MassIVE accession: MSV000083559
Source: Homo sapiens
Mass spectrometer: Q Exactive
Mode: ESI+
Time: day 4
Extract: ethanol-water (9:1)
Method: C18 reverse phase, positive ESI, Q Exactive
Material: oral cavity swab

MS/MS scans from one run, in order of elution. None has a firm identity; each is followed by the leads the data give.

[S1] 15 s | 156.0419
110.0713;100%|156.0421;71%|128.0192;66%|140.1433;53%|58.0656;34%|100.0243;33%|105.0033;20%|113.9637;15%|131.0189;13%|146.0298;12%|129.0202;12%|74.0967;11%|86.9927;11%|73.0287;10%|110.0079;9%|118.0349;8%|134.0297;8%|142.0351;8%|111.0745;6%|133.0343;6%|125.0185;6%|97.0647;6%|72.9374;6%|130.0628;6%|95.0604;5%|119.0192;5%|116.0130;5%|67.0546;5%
Tentative composition C3H11NO4P+. The call may need more than this one scan. Some main peaks are unassigned, so the spectrum may be mixed.

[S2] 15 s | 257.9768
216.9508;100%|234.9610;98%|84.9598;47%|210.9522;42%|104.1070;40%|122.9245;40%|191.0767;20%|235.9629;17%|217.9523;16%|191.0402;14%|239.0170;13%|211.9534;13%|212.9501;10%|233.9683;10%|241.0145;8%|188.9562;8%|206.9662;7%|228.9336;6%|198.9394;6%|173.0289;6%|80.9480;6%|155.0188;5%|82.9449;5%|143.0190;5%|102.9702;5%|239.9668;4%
Likely inorganic or metal-containing ion.

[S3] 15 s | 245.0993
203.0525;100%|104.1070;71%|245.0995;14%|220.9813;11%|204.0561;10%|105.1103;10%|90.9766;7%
Tentative composition C9H18NaO6+. This scan alone may not settle the call.
Peak formulas, by exact mass: 245.0995 = C9H18NaO6+ (precursor) | 203.0525 = C6H12NaO6+ (loss of C3H6)

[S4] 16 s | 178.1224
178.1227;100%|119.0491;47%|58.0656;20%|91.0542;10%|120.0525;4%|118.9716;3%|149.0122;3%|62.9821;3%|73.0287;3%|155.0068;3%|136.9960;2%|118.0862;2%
Ion C11H16NO+, likely [M+H]+ of C11H15NO; structure open. This scan alone may not settle the call.
Peak formulas, by exact mass: 178.1227 = C11H16NO+ (precursor) | 119.0491 = C8H7O+ (loss of C3H9N) | 91.0542 = C7H7+ (loss of C4H9NO) | 58.0656 = C3H8N+

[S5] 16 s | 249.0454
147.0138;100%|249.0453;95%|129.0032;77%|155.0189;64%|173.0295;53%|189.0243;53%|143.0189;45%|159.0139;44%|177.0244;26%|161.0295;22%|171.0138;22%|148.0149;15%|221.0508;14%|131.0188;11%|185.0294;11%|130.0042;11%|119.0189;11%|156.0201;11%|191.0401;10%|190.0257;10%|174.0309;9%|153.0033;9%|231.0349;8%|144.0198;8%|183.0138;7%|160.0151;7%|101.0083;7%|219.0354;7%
Precursor loses CO to 221.0508, C2H4O2 to 189.0243, CH2O2 + H2O to 185.0294.

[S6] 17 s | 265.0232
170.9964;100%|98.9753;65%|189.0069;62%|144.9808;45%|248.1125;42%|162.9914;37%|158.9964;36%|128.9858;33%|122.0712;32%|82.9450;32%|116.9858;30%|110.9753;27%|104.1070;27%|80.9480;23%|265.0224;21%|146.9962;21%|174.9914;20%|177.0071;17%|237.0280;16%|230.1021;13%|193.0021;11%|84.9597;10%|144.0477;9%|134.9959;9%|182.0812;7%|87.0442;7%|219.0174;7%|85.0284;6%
Probably not a sample metabolite as such: calcium adduct ion, CaC7H13O8+.

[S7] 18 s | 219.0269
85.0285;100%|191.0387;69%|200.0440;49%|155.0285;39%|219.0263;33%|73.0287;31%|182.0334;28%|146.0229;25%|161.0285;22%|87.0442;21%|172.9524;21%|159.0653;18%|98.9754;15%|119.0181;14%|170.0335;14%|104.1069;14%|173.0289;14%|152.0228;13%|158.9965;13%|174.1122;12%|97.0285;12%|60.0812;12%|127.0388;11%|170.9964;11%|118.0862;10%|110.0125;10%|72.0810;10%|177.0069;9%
Tentative composition C6H12KO6+. This scan alone may not settle the call.

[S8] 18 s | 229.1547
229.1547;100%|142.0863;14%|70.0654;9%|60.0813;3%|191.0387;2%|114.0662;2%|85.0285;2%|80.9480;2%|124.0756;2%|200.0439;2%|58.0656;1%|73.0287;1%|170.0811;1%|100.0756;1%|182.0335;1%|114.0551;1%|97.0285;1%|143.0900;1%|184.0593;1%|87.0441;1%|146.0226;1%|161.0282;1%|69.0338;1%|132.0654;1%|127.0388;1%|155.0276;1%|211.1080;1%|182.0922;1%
[M]+ of C11H21N2O3; best candidate, uncertain: Tmap, CC(C(=O)N1CCCC1C(=O)[O-])[N+](C)(C)C. Likely class: Carboxylic acids and derivatives.
Ranked candidates for C11H20N2O3 [M]+: 0.66 Tmap, CC(C(=O)N1CCCC1C(=O)[O-])[N+](C)(C)C | 0.34 something else
Peak formulas, by exact mass: 229.1547 = C11H21N2O3+ (precursor) | 170.0811 = C8H12NO3+ (loss of C3H9N) | 142.0863 = C7H12NO2+ (loss of C4H9NO) | 132.0654 = C5H10NO3+ (loss of C6H11N) | 127.0388 = C6H7O3+ | 124.0756 = C7H10NO+ | 114.0551 = C5H8NO2+ | 100.0756 = C5H10NO+ | 97.0285 = C5H5O2+ | 87.0441 = C4H7O2+ | 85.0285 = C4H5O2+ | 73.0287 = C3H5O2+ | 70.0654 = C4H8N+ | 69.0338 = C4H5O+ | 60.0813 = C3H10N+ | 58.0656 = C3H8N+

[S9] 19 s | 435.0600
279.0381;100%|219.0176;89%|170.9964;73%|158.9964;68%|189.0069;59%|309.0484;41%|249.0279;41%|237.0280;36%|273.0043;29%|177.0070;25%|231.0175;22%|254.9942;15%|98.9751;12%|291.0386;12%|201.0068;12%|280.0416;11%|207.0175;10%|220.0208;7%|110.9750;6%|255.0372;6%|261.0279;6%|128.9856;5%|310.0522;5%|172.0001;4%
Likely metal adduct ion.

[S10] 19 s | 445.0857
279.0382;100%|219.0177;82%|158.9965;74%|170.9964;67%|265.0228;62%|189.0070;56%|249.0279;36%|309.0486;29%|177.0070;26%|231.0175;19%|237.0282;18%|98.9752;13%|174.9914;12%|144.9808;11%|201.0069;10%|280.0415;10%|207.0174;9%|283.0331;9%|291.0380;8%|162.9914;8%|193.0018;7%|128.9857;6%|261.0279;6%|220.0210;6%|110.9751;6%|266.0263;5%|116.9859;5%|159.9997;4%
Precursor loses C6H12O6 to 265.0228.

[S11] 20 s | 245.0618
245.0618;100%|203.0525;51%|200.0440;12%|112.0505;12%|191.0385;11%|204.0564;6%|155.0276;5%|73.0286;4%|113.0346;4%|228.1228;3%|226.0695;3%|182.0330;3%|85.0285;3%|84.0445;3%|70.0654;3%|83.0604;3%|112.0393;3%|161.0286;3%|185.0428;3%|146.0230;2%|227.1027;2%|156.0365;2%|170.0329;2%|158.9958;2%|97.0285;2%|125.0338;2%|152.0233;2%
Ion C8H14NaO7+, likely [M+Na]+ of C8H14O7; structure open. This scan alone may not settle the call.
Peak formulas, by exact mass: 245.0618 = C8H14NaO7+ (precursor) | 203.0525 = C6H12NaO6+ (loss of C2H2O) | 185.0428 = C6H10NaO5+ (loss of C2H4O2) | 97.0285 = C5H5O2+ | 85.0285 = C4H5O2+ | 73.0286 = C3H5O2+

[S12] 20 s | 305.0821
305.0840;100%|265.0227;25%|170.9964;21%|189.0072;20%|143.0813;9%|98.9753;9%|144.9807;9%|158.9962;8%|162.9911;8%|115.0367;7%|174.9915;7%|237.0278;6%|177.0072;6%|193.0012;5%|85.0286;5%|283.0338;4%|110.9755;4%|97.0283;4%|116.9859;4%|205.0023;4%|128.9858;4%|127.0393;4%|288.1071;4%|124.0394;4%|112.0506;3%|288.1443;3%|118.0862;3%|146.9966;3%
Likely metal adduct ion.

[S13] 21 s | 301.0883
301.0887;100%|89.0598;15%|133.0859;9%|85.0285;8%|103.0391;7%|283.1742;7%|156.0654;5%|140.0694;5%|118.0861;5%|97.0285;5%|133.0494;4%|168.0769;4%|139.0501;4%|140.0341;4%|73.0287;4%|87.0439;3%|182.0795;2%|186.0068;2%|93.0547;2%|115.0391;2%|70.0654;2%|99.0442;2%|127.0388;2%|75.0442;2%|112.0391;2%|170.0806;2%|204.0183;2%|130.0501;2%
Low-mass fragments fit 115.0391 C5H7O3+, 103.0391 C4H7O3+, 93.0547 C3H9O3+, 89.0598 C4H9O2+, 87.0439 C4H7O2+, 85.0285 C4H5O2+, 75.0442 C3H7O2+, 73.0287 C3H5O2+, 70.0654 C4H8N+. Commonly read as 89.0598 (polyethylene glycol unit), though other structures fit.

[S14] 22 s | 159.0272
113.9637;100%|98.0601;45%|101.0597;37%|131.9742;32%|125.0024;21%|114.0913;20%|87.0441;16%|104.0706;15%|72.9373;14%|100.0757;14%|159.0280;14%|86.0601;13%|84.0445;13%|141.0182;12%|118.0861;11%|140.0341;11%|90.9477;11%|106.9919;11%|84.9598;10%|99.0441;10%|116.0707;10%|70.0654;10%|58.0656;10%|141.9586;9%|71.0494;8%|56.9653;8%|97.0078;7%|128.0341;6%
Low-mass fragments fit 87.0441 C4H7O2+.

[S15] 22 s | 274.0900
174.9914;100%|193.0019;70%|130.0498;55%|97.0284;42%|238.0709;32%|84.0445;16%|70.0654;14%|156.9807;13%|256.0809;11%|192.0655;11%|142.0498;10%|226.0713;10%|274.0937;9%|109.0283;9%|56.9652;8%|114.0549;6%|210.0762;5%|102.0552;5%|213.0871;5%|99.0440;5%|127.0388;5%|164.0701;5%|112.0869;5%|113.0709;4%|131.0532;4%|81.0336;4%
Tentative composition C11H16NO7+. This scan alone may not settle the call.
Ranked candidates: 0.30 N-acetylneuraminate, CC(=O)NC1C(O)CC(O)(C(=O)O)OC1C(O)C(O)CO as [M+H-2H2O]+ | 0.20 5-N-Acetyl-2-deoxy-2,3-didehydro-neuraminic acid, CC(=O)NC1C(O)C=C(C(=O)O)OC1C(O)C(O)CO as [M+H-H2O]+ | 0.04 CC1=NC2C(C=C(C(=O)O)OC2C(O)C(O)CO)O1 as [M+H]+ | 0.03 Aceneuramic acid, CC(=O)NC(C(O)CC(=O)C(=O)O)C(O)C(O)C(O)CO as [M+H-2H2O]+ | 0.43 something else
Peak formulas, by exact mass: 274.0937 = C11H16NO7+ (precursor) | 256.0809 = C11H14NO6+ (loss of H2O) | 238.0709 = C11H12NO5+ (loss of 2 H2O) | 226.0713 = C10H12NO5+ (loss of CH4O2) | 210.0762 = C10H12NO4+ (loss of CH2O2 + H2O) | 192.0655 = C10H10NO3+ (loss of CH6O4) | 164.0701 = C9H10NO2+ | 142.0498 = C6H8NO3+ | 130.0498 = C5H8NO3+ | 127.0388 = C6H7O3+ | 114.0549 = C5H8NO2+ | 109.0283 = C6H5O2+ | 102.0552 = C4H8NO2+ | 99.0440 = C5H7O2+ | 97.0284 = C5H5O2+ | 84.0445 = C4H6NO+ | 81.0336 = C5H5O+ | 70.0654 = C4H8N+

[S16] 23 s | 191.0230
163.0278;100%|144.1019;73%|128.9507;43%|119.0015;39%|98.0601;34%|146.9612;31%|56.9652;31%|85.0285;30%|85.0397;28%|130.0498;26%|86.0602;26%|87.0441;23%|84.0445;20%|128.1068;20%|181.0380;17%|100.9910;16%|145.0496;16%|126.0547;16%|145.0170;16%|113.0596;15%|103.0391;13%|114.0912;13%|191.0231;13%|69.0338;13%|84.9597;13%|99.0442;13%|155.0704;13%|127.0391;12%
Probably not a sample metabolite as such: calcium adduct ion, CaC5H11O5+.

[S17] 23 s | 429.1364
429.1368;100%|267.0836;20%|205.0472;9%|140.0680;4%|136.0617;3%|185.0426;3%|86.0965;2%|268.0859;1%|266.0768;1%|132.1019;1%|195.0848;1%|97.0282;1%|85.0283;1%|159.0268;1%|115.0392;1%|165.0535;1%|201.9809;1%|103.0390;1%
Precursor loses C6H10O5 to 267.0836. Low-mass fragments fit 115.0392 C5H7O3+, 86.0965 C5H12N+, 85.0283 C4H5O2+.

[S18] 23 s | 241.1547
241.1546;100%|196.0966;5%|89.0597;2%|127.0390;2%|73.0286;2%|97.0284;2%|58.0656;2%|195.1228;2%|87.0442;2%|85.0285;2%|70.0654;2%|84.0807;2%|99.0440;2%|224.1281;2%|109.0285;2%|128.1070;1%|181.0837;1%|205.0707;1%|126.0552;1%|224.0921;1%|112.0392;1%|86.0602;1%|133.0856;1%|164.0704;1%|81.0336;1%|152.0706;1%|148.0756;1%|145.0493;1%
Precursor loses NH3 to 224.1281, C2H7N to 196.0966. Low-mass fragments fit 112.0392 C5H6NO2+, 89.0597 C4H9O2+, 87.0442 C4H7O2+, 86.0602 C4H8NO+, 85.0285 C4H5O2+, 84.0807 C5H10N+, 73.0286 C3H5O2+, 70.0654 C4H8N+, 58.0656 C3H8N+. Commonly read as 89.0597 (polyethylene glycol unit), 84.0807 (lysine or pipecolate immonium), 70.0654 (proline immonium), though other structures fit.

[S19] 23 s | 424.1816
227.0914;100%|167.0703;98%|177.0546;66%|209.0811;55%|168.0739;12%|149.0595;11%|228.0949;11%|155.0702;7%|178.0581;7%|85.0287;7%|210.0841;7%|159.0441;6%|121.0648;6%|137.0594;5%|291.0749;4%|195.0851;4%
[M+NH4]+ of C17H26O11; a weak lead is COc1cc(C(O)C(CO)OC2OC(CO)C(O)C(O)C2O)cc(OC)c1O or something close to it.
Ranked candidates for C17H26O11 [M+NH4]+: 0.15 COc1cc(C(O)C(O)CO)cc(OC)c1OC1OC(CO)C(O)C(O)C1O | 0.13 COc1cc(C(O)C(CO)OC2OC(CO)C(O)C(O)C2O)cc(OC)c1O | 0.12 COc1cc(C(OC2OC(CO)C(O)C(O)C2O)C(O)CO)cc(OC)c1O | 0.03 COc1cc(C(O)C(O)COC2OC(CO)C(O)C(O)C2O)cc(OC)c1O | 0.57 something else
Peak formulas, by exact mass: 227.0914 = C11H15O5+ | 209.0811 = C11H13O4+ | 195.0851 = C7H15O6+ | 177.0546 = C10H9O3+ | 167.0703 = C9H11O3+ | 159.0441 = C10H7O2+ | 155.0702 = C8H11O3+ | 149.0595 = C9H9O2+ | 137.0594 = C8H9O2+ | 121.0648 = C8H9O+ | 85.0287 = C4H5O2+
